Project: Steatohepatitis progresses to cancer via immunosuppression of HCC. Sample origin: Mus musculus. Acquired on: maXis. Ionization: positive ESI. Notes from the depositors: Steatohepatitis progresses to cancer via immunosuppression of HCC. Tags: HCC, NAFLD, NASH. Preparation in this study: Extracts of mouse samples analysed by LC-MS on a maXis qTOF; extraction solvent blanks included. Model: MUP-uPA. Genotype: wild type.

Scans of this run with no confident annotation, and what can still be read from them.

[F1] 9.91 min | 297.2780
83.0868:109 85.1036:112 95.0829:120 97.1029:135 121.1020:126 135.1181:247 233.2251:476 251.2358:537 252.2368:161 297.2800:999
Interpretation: Tentatively the lipid FA 19:1 (C19H36O2, [M+H]+). This scan alone may not settle the call.
Annotated peaks: m/z 297.2800 precursor | m/z 251.2358 C17H31O+ (loss of C2H6O) | m/z 233.2251 C17H29+ (loss of C2H8O2) | m/z 121.1020 C9H13+

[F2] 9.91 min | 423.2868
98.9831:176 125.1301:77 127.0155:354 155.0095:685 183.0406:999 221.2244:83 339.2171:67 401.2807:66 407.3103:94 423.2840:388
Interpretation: Tentative composition C21H44O6P+. This scan alone may not settle the call.
Annotated peaks: m/z 423.2840 precursor | m/z 221.2244 C16H29+ | m/z 183.0406 C5H12O5P+ | m/z 155.0095 C3H8O5P+ | m/z 127.0155 C2H8O4P+ | m/z 98.9831 H4O4P+

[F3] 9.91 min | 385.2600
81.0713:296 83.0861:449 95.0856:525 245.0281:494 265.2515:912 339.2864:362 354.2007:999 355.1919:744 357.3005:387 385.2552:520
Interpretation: Tentative composition C21H37O6+. The call may need more than this one scan.

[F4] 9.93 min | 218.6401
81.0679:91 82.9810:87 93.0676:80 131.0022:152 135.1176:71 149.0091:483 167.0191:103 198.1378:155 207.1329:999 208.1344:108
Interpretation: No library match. No confident formula.

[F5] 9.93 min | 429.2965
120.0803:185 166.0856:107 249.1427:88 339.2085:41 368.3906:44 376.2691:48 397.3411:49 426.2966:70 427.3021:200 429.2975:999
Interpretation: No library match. No confident formula. Fragments with one fitting formula: 120.0803 C8H10N+. Possible markers: 120.0803 (phenylalanine immonium).

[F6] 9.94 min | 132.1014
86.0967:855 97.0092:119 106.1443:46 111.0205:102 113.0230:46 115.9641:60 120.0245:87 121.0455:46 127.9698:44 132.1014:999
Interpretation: [M+H]+ of C6H13NO2; a weak lead is Leucine, CC(C)CC(N)C(=O)O or something close to it. Likely class: Carboxylic acids and derivatives. This scan alone may not settle the call.
Annotated peaks: m/z 132.1014 precursor | m/z 86.0967 C5H12N+ (loss of CH2O2)
Ranked candidates for C6H13NO2 [M+H]+: Leucine, CC(C)CC(N)C(=O)O: 58% | Isoleucine, CCC(C)C(N)C(=O)O: 8% | none of these: 34%

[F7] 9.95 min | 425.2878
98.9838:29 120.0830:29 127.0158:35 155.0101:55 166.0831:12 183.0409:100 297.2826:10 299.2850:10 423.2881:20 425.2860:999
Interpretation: [M+Na]+ of C22H42O6; a weak lead is Triethylene glycol bis(2-ethylhexanoate), CCCCC(CC)C(=O)OCCOCCOCCOC(=O)C(CC)CCCC or something close to it. Another ion of the same compound would help confirm this.

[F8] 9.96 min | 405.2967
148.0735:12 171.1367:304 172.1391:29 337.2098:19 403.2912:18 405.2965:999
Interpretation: Tentative composition C23H42NaO4+. Another ion of the same compound would help confirm this.
Annotated peaks: m/z 405.2965 precursor | m/z 171.1367 C10H19O2+

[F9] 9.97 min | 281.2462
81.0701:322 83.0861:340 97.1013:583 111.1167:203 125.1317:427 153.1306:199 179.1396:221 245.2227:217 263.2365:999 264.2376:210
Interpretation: Tentatively the lipid FA 18:2 (C18H32O2, [M+H]+).
Annotated peaks: m/z 263.2365 C18H31O+ (loss of H2O) | m/z 125.1317 C9H17+ | m/z 111.1167 C8H15+ | m/z 97.1013 C7H13+ | m/z 83.0861 C6H11+ | m/z 81.0701 C6H9+

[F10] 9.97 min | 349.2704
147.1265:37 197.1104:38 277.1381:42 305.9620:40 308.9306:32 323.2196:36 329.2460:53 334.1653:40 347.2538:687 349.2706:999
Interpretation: Tentative composition C22H37O3+. This scan alone may not settle the call.

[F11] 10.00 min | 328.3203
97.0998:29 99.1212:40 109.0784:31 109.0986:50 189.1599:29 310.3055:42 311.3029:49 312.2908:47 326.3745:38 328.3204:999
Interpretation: Tentative composition C20H42NO2+.

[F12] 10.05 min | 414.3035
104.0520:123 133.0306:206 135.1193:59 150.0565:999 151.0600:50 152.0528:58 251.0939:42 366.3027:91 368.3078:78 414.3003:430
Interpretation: Tentatively the lipid FA 18:1 amide of methionine (C23H43NO3S, [M+H]+).
Annotated peaks: m/z 414.3003 precursor | m/z 152.0528 C8H10NS+ | m/z 150.0565 C5H12NO2S+ | m/z 133.0306 C5H9O2S+ | m/z 104.0520 C4H10NS+

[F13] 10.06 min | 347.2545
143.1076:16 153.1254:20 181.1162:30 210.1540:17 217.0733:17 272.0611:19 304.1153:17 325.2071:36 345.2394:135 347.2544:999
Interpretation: Tentative composition C20H36NaO3+. This scan alone may not settle the call.

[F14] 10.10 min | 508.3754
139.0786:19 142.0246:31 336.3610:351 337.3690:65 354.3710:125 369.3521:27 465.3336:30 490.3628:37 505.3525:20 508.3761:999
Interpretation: Likely the lipid LPE O-21:1 (C26H54NO6P, [M+H]+).
Annotated peaks: m/z 508.3761 precursor | m/z 490.3628 C26H53NO5P+ (loss of H2O) | m/z 465.3336 C24H50O6P+ (loss of C2H5N) | m/z 354.3710 C23H48NO+ | m/z 336.3610 C23H46N+ | m/z 142.0246 C2H9NO4P+

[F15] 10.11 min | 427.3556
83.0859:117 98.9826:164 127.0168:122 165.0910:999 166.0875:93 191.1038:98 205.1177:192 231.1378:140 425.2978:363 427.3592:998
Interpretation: C29H47O2+; most likely C29H46O2 as [M+H]+. No structure assigned.
Annotated peaks: m/z 427.3592 precursor | m/z 231.1378 C15H19O2+ | m/z 165.0910 C10H13O2+ | m/z 83.0859 C6H11+
Ranked candidates for C29H46O2 [M+H]+: CC(C)=CCCC(C)=CCCC(C)CCCC1(C)CCc2c(C)c(O)c(C)c(C)c2O1: 30% | Cc1c(C)c2c(c(C)c1O)CCC(C)(CCCC(C)CC=CC(C)C=CCC(C)C)O2: 10% | C=CC(C(C)CCC=C(C)CCCC(C)C)C1(C)CCc2c(C)c(O)c(C)c(C)c2O1: 7% | CC(C)=CCCC(C)CCCC(C)=CCCC1(C)CCc2c(C)c(O)c(C)c(C)c2O1 (in silico): 3% | none of these: 50%

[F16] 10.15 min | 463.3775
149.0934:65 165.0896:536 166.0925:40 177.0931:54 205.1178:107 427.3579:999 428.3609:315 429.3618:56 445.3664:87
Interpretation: The ion is C29H51O4+. This scan alone may not settle the call.
Annotated peaks: m/z 445.3664 C29H49O3+ (loss of H2O) | m/z 427.3579 C29H47O2+ (loss of 2 H2O) | m/z 165.0896 C10H13O2+

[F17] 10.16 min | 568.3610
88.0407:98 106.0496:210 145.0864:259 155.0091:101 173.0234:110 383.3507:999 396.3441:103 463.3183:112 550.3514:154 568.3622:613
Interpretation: Likely the lipid LPS 21:0 (C27H54NO9P, [M+H]+).
Annotated peaks: m/z 568.3622 precursor | m/z 550.3514 C27H53NO8P+ (loss of H2O) | m/z 463.3183 C24H48O6P+ | m/z 396.3441 C24H46NO3+ | m/z 383.3507 C24H47O3+ | m/z 155.0091 C3H8O5P+ | m/z 145.0864 C7H13O3+ | m/z 106.0496 C3H8NO3+

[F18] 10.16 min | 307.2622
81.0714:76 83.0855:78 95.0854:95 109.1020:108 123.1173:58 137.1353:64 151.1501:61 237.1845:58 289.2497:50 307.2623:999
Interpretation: The ion is C20H35O2+.

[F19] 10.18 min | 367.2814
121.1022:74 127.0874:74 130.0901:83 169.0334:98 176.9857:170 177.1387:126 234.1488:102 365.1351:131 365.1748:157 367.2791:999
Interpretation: Tentative composition C20H40NaO4+. This scan alone may not settle the call.

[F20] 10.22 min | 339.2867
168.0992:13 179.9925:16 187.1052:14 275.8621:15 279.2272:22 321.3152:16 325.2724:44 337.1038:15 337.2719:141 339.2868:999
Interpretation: Tentative composition C21H39O3+. This scan alone may not settle the call.

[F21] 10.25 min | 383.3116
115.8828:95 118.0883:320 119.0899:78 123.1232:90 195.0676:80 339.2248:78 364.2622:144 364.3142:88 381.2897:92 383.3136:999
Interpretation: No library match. No confident formula.

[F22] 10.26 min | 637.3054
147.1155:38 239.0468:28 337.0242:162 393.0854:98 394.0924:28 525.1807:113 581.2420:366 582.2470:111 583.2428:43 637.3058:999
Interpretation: Tentative composition C33H51O8P2+.
Annotated peaks: m/z 637.3058 precursor | m/z 581.2420 C29H43O8P2+ (loss of C4H8) | m/z 525.1807 C25H35O8P2+ | m/z 393.0854 C15H23O8P2+ | m/z 147.1155 C11H15+

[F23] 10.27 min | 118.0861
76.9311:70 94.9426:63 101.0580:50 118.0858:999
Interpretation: Tentative composition C5H12NO2+.

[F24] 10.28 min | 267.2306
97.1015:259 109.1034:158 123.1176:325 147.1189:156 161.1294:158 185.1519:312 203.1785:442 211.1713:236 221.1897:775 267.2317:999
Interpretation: Likely the lipid FA 15:2 ethyl ester (C17H30O2, [M+H]+).
Annotated peaks: m/z 267.2317 precursor | m/z 221.1897 C15H25O+ (loss of C2H6O) | m/z 203.1785 C15H23+ (loss of C2H8O2) | m/z 185.1519 C11H21O2+ (loss of C6H10) | m/z 123.1176 C9H15+ | m/z 97.1015 C7H13+

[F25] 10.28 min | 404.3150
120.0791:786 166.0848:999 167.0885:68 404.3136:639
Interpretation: [M+H]+ of C25H41NO3; probably Phe-C16:0, CCCCCCCCCCCCCCCC(=O)NC(Cc1ccccc1)C(=O)O or a near isomer. Likely class: Carboxylic acids and derivatives.
Annotated peaks: m/z 404.3136 precursor | m/z 166.0848 C9H12NO2+ | m/z 120.0791 C8H10N+
Ranked candidates for C25H41NO3 [M+H]+: Phe-C16:0, CCCCCCCCCCCCCCCC(=O)NC(Cc1ccccc1)C(=O)O: 86% | none of these: 14%

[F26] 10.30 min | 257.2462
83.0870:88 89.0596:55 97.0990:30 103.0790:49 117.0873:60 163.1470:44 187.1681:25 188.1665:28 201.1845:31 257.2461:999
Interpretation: The ion is C16H33O2+. May be an in-source fragment.

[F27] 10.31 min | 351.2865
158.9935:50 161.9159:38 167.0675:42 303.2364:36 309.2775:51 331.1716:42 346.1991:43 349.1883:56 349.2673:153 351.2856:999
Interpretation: The ion is C20H40NaO3+. Another ion of the same compound would help confirm this.

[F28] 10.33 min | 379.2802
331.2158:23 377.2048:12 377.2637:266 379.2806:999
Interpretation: Tentative composition C21H40NaO4+. Another ion of the same compound would help confirm this.

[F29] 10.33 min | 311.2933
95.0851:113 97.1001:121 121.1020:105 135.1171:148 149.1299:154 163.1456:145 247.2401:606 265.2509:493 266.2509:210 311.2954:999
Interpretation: Tentatively the lipid FA 18:1 ethyl ester (C20H38O2, [M+H]+).
Annotated peaks: m/z 311.2954 precursor | m/z 265.2509 C18H33O+ (loss of C2H6O) | m/z 247.2401 C18H31+ (loss of C2H8O2) | m/z 135.1171 C10H15+ | m/z 121.1020 C9H13+ | m/z 97.1001 C7H13+ | m/z 95.0851 C7H11+

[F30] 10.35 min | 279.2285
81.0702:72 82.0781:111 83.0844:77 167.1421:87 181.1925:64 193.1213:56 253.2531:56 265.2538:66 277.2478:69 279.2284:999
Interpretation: Tentative composition C18H31O2+. This scan alone may not settle the call.
Annotated peaks: m/z 279.2284 precursor | m/z 193.1213 C12H17O2+ (loss of C6H14) | m/z 167.1421 C11H19O+ | m/z 83.0844 C6H11+ | m/z 81.0702 C6H9+

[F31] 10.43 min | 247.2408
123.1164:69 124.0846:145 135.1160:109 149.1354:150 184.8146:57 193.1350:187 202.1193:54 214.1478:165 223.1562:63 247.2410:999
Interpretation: Tentative composition C18H31+. This scan alone may not settle the call.

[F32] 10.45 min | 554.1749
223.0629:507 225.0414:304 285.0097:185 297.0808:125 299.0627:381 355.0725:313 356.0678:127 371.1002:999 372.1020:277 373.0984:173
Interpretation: Reads as siloxane background ion.

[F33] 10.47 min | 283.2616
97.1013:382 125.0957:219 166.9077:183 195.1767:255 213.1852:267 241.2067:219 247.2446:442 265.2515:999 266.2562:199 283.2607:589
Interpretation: The ion is C18H35O2+.

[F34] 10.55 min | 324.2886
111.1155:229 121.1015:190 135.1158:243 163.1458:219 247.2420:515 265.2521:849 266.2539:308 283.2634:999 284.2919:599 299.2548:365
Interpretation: Tentative composition C20H38NO2+. This scan alone may not settle the call.
Annotated peaks: m/z 283.2634 C18H35O2+ (loss of C2H3N) | m/z 265.2521 C18H33O+ (loss of C2H5NO) | m/z 247.2420 C18H31+ (loss of C2H7NO2) | m/z 135.1158 C10H15+ | m/z 121.1015 C9H13+ | m/z 111.1155 C8H15+
